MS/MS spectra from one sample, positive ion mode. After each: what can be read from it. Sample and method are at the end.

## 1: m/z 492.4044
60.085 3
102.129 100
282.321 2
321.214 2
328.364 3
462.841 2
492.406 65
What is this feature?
Ion formula probably C30H54NO4+. This scan alone may not settle the call. Eluted at 9.2 min.
Peak formulas, by exact mass: 102.129 = C6H16N+ | 492.406 = precursor

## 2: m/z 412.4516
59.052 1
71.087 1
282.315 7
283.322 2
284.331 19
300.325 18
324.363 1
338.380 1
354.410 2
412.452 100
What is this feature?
Likely formula C27H58NO ([M]+, ion C27H58NO+). Likely class: Organonitrogen compounds. Eluted at 9.2 min.
Peak formulas, by exact mass: 282.315 = C19H40N+ (C8H18O lost) | 284.331 = C19H42N+ (C8H16O lost) | 300.325 = C19H42NO+ (C8H16 lost) | 324.363 = C22H46N+ (C5H12O lost) | 338.380 = C23H48N+ (C4H10O lost) | 354.410 = C24H52N+ (C3H6O lost) | 412.452 = precursor

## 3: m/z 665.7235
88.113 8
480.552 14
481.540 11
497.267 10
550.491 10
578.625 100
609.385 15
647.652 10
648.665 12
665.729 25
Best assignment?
Likely inorganic or metal-containing ion. This scan alone may not settle the call. Eluted at 9.5 min.

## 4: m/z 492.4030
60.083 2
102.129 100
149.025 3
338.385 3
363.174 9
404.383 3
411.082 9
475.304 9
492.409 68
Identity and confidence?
Ion formula probably C30H54NO4+. This scan alone may not settle the call. Eluted at 8.8 min.

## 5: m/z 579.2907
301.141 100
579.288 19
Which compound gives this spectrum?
Ion formula C32H44NaO8+; adduct and structure open. This scan alone may not settle the call. Eluted at 11.4 min.
Peak formulas, by exact mass: 301.141 = C16H22NaO4+ | 579.288 = precursor

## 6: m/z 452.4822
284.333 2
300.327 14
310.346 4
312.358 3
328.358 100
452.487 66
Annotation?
Ion formula probably C30H62NO+. This scan alone may not settle the call. Eluted at 10.1 min.
Peak formulas, by exact mass: 300.327 = C19H42NO+ (C11H20 lost) | 310.346 = C21H44N+ (C9H18O lost) | 328.358 = C21H46NO+ (C9H16 lost) | 452.487 = precursor

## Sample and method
Organism or sample type: Mus musculus
Study design: Male C57BL6 mice were fed control or high-fat diet, some given streptozotocin, and some switched back from high-fat to control chow (diet reversal). Plasma, sciatic nerve and dorsal root ganglia were collected at 16 or 24 weeks of age to study effects on neuropathy by lipidomics.
Treatment: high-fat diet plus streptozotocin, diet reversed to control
Material: dorsal root ganglia
Strain: C57BL/6
Time: 24 weeks of age
Title: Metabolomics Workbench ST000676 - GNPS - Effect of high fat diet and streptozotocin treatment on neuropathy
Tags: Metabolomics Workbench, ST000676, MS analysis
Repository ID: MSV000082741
